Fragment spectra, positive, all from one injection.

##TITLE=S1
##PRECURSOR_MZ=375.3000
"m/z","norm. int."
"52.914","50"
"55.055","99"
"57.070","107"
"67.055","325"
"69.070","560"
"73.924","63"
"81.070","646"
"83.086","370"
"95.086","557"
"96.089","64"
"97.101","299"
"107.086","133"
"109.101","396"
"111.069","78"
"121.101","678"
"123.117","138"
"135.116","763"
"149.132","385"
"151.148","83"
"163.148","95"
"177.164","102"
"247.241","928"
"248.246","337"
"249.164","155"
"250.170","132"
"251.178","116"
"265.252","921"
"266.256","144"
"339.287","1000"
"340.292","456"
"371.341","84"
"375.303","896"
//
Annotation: Candidate ion formulas, none certain: C21H44O3P+, score 0.69. Top candidate: [M+H]+ of C21H43O3P. Under C21H44O3P+: peaks explained: 251.178 C12H28O3P+, 247.241 C18H31+, 177.164 C13H21+, 163.148 C12H19+, 151.148 C11H19+, 149.132 C11H17+, 135.116 C10H15+, 123.117 C9H15+, 121.101 C9H13+, 109.101 C8H13+, 107.086 C8H11+, 97.101 C7H13+, 95.086 C7H11+, 83.086 C6H11+, 81.070 C6H9+, 69.070 C5H9+, 67.055 C5H7+, 57.070 C4H9+, 55.055 C4H7+. Elutes at 11.4 min.

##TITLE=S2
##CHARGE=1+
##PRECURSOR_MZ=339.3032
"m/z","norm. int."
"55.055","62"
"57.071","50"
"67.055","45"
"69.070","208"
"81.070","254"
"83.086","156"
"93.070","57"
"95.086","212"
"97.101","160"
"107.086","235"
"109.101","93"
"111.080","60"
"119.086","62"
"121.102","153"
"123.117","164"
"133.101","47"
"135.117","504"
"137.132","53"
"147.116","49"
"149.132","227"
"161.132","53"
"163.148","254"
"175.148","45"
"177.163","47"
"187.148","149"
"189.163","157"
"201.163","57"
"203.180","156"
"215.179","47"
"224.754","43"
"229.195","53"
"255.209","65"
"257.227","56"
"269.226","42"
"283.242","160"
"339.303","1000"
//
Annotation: Best ion formula, uncertain: C25H39+. Confidence 0.58. Elutes at 13.5 min.
Chance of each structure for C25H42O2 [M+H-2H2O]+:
- CC(=CCCC(C)C1CCC2(C)CC3(O)C(C)CCC3C(C)=CCC12)CO 0.11
- CC(=CCCC(C)C1(O)CCC(C)=CCC=C(C)CCC=C(C)CC1)CO 0.04
- other 0.85
Peaks:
- 339.303: precursor
- 283.242: C21H31+
- 269.226: C20H29+
- 257.227: C19H29+
- 255.209: C19H27+
- 229.195: C17H25+
- 215.179: C16H23+
- 203.180: C15H23+
- 201.163: C15H21+
- 189.163: C14H21+
- 187.148: C14H19+
- 177.163: C13H21+
- 175.148: C13H19+
- 163.148: C12H19+
- 161.132: C12H17+
- 149.132: C11H17+
- 147.116: C11H15+
- 137.132: C10H17+
- 135.117: C10H15+
- 133.101: C10H13+
- 123.117: C9H15+
- 121.102: C9H13+
- 119.086: C9H11+
- 109.101: C8H13+
- 107.086: C8H11+
- 97.101: C7H13+
- 95.086: C7H11+
- 93.070: C7H9+
- 83.086: C6H11+
- 81.070: C6H9+
- 69.070: C5H9+
- 67.055: C5H7+
- 57.071: C4H9+
- 55.055: C4H7+

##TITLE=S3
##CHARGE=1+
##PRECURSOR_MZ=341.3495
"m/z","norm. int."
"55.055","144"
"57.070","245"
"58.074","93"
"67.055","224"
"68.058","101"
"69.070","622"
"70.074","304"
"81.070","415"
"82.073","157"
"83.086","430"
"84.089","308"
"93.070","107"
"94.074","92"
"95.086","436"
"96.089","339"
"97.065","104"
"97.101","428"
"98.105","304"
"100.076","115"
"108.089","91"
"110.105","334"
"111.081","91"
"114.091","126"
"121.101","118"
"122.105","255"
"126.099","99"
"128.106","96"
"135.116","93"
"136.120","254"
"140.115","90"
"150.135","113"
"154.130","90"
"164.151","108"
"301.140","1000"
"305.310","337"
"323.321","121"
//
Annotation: Fragments with one fitting formula: 135.116 C10H15+, 121.101 C9H13+, 114.091 C6H12NO+, 111.081 C7H11O+, 100.076 C5H10NO+, 97.101 C7H13+, 97.065 C6H9O+, 95.086 C7H11+, 93.070 C7H9+, 83.086 C6H11+, 81.070 C6H9+, 69.070 C5H9+, 67.055 C5H7+, 57.070 C4H9+, 55.055 C4H7+. Elutes at 13.7 min.

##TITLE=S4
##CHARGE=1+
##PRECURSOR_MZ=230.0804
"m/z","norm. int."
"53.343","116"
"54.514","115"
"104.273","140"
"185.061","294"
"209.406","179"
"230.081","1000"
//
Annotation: Best ion formula, uncertain: C13H12NO3+. A better scan would help confirm this. Elutes at 12.2 min.

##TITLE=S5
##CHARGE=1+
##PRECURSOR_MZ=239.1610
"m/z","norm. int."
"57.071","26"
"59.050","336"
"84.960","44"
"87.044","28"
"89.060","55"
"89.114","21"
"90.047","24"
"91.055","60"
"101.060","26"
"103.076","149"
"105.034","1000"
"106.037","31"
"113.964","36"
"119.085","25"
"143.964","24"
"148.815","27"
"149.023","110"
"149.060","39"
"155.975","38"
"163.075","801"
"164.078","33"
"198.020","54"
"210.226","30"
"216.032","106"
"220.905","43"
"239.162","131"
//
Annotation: Best ion formula, uncertain: C12H24NaO3+. This spectrum alone may not be enough to confirm it. Elutes at 15.0 min.

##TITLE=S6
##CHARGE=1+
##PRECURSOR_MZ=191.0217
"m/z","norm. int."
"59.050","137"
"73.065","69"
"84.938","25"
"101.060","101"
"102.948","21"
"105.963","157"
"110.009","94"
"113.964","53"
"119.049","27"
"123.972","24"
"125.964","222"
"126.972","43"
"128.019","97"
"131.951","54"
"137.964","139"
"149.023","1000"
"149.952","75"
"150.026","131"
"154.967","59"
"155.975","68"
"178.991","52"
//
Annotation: Fragments with one fitting formula: 59.050 C3H7O+. Elutes at 14.3 min.

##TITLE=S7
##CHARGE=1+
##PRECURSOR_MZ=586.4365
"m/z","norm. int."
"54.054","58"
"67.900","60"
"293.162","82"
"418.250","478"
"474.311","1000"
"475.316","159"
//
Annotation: Best ion formula, uncertain: C36H61NO3P+. Confidence 0.66. Elutes at 13.8 min.
Peaks:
- 474.311: C28H45NO3P+
- 418.250: C24H37NO3P+

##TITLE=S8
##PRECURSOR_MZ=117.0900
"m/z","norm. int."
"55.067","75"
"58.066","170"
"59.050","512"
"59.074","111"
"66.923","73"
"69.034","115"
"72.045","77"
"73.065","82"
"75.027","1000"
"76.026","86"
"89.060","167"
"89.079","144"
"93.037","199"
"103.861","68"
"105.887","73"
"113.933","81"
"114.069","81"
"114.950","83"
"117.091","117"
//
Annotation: Composition C6H13O2+; not identified further. A better scan would help confirm this. Some main peaks are unassigned, so the spectrum may be mixed. Elutes at 14.0 min.

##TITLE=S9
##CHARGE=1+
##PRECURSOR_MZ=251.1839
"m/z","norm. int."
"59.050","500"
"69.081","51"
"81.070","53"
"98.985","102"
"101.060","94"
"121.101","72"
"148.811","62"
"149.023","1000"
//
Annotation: Fragments with one fitting formula: 121.101 C9H13+, 81.070 C6H9+, 59.050 C3H7O+. Elutes at 10.9 min.

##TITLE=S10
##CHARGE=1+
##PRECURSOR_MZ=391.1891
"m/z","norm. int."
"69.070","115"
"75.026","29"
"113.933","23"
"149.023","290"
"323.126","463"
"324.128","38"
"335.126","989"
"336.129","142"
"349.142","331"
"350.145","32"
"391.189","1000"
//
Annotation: Best ion formula, uncertain: C25H27O4+. Confidence 0.75. Elutes at 11.9 min.
Peaks:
- 391.189: precursor
- 349.142: C22H21O4+
- 335.126: C21H19O4+
- 323.126: C20H19O4+
- 149.023: C8H5O3+
- 69.070: C5H9+

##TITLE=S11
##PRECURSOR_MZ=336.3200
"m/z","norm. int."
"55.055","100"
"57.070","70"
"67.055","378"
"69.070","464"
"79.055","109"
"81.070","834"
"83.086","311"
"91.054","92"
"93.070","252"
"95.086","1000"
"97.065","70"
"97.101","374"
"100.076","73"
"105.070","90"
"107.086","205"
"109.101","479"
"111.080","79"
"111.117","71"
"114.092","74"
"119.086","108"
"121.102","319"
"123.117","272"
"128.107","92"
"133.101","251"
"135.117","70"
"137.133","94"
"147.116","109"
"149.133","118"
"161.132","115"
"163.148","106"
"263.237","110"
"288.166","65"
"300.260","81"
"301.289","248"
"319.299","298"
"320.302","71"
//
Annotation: Fragments with one fitting formula: 135.117 C10H15+, 133.101 C10H13+, 123.117 C9H15+, 121.102 C9H13+, 119.086 C9H11+, 114.092 C6H12NO+, 111.117 C8H15+, 109.101 C8H13+, 107.086 C8H11+, 105.070 C8H9+, 100.076 C5H10NO+, 97.101 C7H13+, 97.065 C6H9O+, 95.086 C7H11+, 93.070 C7H9+, 91.054 C7H7+, 83.086 C6H11+, 81.070 C6H9+, 79.055 C6H7+, 69.070 C5H9+, 67.055 C5H7+, 57.070 C4H9+, 55.055 C4H7+. Elutes at 10.8 min.

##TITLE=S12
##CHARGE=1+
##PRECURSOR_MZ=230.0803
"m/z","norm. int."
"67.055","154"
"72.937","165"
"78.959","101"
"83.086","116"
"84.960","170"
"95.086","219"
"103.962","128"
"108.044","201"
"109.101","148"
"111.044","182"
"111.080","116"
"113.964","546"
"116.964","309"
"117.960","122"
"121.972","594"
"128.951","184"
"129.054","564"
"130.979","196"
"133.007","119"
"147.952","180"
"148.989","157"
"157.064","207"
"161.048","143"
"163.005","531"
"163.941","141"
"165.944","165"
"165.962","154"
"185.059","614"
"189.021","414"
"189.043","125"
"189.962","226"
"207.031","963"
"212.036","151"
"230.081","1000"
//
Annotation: Best ion formula, uncertain: C13H12NO3+. Elutes at 14.6 min.

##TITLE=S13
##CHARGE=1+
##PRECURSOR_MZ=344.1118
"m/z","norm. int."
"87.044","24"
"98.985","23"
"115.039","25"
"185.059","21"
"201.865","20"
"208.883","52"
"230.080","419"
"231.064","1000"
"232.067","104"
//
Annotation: Tentatively Pestalamide A, CC(CC(=O)NC(=O)c1coc(Cc2ccccc2)cc1=O)C(=O)O or a related isomer (C18H17NO6, [M+H]+). Likely class: Pyrans. Confidence 0.52. Elutes at 14.5 min.
Chance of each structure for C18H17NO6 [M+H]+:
- Pestalamide A, CC(CC(=O)NC(=O)c1coc(Cc2ccccc2)cc1=O)C(=O)O 0.33
- CC(CC(=O)O)C(=O)NC(=O)c1coc(Cc2ccccc2)cc1=O (in silico) 0.03
- other 0.64
Peaks:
- 231.064: C13H11O4+
- 230.080: C13H12NO3+

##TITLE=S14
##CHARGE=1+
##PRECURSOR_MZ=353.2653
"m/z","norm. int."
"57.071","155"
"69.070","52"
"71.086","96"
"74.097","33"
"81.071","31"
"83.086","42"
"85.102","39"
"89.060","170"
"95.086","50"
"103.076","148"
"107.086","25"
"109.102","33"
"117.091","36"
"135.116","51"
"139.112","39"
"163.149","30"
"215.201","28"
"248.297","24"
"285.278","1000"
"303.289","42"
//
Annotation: Best ion formula, uncertain: C19H38NaO4+. This ion alone may not settle the call. Confidence 0.69. Elutes at 12.4 min.
Peaks:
- 285.278: C18H37O2+
- 135.116: C10H15+
- 103.076: C5H11O2+
- 95.086: C7H11+
- 83.086: C6H11+
- 71.086: C5H11+
- 69.070: C5H9+
- 57.071: C4H9+

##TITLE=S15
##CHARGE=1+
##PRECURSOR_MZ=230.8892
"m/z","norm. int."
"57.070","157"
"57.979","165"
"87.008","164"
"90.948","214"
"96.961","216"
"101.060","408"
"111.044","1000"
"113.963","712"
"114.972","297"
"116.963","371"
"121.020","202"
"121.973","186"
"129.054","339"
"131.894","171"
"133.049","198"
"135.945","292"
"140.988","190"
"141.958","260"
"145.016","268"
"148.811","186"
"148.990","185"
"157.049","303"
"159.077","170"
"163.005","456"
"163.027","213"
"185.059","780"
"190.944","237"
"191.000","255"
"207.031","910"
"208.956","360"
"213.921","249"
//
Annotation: Best ion formula, uncertain: C4HBrNaO5+. Elutes at 14.6 min.

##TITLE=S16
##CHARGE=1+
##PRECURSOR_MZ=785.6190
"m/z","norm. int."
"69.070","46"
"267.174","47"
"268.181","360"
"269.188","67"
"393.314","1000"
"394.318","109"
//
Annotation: Best ion formula, uncertain: C56H81O2+. Confidence 0.82. Elutes at 11.2 min.
Peaks:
- 393.314: C28H41O+
- 268.181: C19H24O+•
- 267.174: C19H23O+
- 69.070: C5H9+

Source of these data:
Organisms in the study include: Bacteria, Fungi
Mass spectrometer: Q Exactive Plus
Material: building material coupon swab
Setting: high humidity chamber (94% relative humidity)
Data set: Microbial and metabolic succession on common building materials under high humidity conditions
Keywords: metabolomics, built environment
Accession: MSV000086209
